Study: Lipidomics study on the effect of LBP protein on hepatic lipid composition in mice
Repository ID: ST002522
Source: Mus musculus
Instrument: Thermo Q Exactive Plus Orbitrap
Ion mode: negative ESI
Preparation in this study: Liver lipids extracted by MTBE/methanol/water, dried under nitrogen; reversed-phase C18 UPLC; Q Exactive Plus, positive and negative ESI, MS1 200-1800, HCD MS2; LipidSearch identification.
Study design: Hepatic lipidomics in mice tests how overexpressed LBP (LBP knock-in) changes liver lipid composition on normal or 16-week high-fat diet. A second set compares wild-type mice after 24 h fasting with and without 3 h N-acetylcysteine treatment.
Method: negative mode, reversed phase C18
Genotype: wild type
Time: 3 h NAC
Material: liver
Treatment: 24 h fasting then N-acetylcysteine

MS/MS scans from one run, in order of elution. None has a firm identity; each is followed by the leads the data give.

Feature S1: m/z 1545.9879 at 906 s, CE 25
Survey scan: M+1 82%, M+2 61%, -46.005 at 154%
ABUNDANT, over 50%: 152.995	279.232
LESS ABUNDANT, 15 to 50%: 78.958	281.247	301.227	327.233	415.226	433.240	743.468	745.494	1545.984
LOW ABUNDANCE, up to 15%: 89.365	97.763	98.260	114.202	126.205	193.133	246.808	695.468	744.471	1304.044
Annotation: Best ion formula, uncertain: C89H143O17P2-. Estimated probability 0.51.
Fragment ions: 1545.984: C89H143O17P2- precursor | 1304.044: C85H139O9- | 415.226: C21H36O6P- | 327.233: C22H31O2- | 281.247: C18H33O2- | 279.232: C18H31O2- | 152.995: C3H6O5P- | 78.958: O3P-

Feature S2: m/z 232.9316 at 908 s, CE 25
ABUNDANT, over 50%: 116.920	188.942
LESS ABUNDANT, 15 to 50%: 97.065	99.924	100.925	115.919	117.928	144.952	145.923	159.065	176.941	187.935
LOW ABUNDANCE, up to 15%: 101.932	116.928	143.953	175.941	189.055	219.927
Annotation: Reads as inorganic or metal-containing ion. Estimated probability 0.80. The spectrum may be mixed.

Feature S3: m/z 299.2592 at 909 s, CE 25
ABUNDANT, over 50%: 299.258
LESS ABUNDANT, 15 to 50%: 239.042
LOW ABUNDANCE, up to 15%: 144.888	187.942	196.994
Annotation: Best ion formula, uncertain: C18H35O3-.

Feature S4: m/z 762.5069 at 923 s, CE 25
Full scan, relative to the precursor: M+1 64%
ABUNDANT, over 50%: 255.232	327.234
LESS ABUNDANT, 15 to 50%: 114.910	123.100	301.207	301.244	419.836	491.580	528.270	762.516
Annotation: Ion formula C43H73NO8P-; adduct and structure open. This scan alone may not settle the call.

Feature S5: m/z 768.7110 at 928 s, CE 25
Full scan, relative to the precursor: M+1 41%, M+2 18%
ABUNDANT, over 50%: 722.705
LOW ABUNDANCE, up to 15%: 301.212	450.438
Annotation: Best ion formula, uncertain: C47H94NO6-. Estimated probability 0.53.
Fragment ions: 722.705: C46H92NO4-

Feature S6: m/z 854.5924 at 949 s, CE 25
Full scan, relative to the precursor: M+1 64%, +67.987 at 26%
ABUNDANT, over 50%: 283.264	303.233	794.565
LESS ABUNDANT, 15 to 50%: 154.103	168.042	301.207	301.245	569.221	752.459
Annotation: Ion formula C47H85NO10P-; adduct and structure open. This scan alone may not settle the call.

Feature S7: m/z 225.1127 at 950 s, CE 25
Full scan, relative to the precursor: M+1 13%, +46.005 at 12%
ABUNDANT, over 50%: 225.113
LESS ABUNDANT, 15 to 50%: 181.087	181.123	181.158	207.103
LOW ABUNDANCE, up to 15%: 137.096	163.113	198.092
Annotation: Best ion formula, uncertain: C12H17O4-. Estimated probability 0.50.
Fragment ions: 225.113: C12H17O4- precursor | 207.103: C12H15O3- | 181.123: C11H17O2- | 181.087: C10H13O3- | 163.113: C11H15O-

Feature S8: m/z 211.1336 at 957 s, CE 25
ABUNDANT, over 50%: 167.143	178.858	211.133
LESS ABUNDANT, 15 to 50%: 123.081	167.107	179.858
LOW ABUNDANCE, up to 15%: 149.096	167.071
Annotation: Precursor loses CO2 to 167.143. The spectrum may be mixed.

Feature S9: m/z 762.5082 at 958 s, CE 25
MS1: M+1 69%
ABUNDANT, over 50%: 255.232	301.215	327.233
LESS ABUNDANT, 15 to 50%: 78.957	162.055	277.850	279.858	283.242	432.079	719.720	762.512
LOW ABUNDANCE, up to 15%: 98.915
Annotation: Probably PE 38:6, C43H74NO8P, as [M-H]-. This scan alone may not settle the call. Estimated probability 0.82.
Fragment ions: 762.512: C43H73NO8P- precursor | 327.233: C22H31O2- | 283.242: C21H31- | 255.232: C16H31O2-

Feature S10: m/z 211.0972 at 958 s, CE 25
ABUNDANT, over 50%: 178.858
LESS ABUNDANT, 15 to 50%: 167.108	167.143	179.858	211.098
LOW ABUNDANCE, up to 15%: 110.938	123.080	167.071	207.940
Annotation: Precursor loses CO2 to 167.108. The spectrum may be mixed.

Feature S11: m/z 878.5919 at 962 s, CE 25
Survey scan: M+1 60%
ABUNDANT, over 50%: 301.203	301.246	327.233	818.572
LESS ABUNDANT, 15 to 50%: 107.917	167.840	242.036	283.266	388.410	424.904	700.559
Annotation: [M+HCOO]- of PC 40:6, C48H84NO8P.

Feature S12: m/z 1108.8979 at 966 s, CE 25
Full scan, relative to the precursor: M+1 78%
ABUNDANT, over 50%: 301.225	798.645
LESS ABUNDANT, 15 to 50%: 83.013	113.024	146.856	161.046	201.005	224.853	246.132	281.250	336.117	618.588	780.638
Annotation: Unassigned.

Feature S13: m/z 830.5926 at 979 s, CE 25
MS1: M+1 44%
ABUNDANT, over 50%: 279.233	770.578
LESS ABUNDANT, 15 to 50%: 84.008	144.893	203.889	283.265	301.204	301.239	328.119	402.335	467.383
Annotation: Likely formula C44H84NO8P ([M+HCOO]-, ion C45H85NO10P-). This scan alone may not settle the call. Estimated probability 0.93.
Fragment ions: 328.119: C18H18NO5- | 301.204: C19H27NO2-• | 283.265: C18H35O2- | 279.233: C18H31O2- | 84.008: C3H2NO2-

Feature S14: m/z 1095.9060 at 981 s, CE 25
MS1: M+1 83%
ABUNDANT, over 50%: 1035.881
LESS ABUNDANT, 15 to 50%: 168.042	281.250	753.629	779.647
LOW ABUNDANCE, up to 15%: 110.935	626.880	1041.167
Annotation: Precursor loses C2H4O2 to 1035.881.

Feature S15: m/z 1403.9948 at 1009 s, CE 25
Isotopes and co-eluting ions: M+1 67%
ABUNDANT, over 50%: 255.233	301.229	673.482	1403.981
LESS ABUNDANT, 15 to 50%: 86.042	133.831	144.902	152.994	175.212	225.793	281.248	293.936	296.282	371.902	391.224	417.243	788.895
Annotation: Best ion formula, uncertain: C77H145O17P2-. This scan alone may not settle the call.

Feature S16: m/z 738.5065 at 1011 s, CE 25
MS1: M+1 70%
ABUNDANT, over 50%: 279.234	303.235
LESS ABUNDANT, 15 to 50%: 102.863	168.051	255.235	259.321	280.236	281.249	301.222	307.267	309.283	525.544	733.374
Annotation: Likely formula C41H74NO8P ([M-H]-, ion C41H73NO8P-).

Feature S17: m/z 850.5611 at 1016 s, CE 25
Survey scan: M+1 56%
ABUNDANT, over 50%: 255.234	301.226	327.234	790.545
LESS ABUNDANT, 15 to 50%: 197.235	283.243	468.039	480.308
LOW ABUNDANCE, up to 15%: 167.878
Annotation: [M+HCOO]- of PC 38:6, C46H80NO8P.

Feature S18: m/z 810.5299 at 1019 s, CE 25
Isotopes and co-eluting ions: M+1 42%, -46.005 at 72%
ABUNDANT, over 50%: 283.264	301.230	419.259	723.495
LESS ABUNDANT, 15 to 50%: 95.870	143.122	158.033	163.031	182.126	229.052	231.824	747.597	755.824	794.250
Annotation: Best ion formula, uncertain: C44H77NO10P-. Class: Glycerophospholipids. Estimated probability 0.80.
Fragment ions: 723.495: C41H72O8P- | 419.259: C28H35O3- | 283.264: C18H35O2-

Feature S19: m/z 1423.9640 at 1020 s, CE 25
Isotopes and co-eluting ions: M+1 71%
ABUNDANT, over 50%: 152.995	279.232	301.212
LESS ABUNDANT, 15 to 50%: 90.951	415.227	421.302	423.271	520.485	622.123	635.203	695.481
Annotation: Best ion formula, uncertain: C79H141O17P2-. Estimated probability 0.55.
Fragment ions: 415.227: C28H31O3- | 279.232: C18H31O2- | 152.995: C3H6O5P-

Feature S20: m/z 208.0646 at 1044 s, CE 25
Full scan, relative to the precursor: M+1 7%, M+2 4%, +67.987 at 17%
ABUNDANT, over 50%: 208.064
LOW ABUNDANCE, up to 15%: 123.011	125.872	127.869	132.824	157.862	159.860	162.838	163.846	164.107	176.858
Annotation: Reads as inorganic or metal-containing ion. Estimated probability 0.80.

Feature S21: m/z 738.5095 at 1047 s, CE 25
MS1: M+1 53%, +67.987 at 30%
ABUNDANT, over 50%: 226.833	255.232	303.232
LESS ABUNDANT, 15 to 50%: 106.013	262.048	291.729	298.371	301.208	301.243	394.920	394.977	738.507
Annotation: Ion formula C41H73NO8P-; adduct and structure open. This scan alone may not settle the call.

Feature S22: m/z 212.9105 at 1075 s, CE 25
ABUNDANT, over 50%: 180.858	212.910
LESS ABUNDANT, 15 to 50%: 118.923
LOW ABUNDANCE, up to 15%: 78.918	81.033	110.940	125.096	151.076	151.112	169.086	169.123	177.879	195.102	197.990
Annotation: Reads as inorganic or metal-containing ion. Estimated probability 0.80. The spectrum may be mixed.
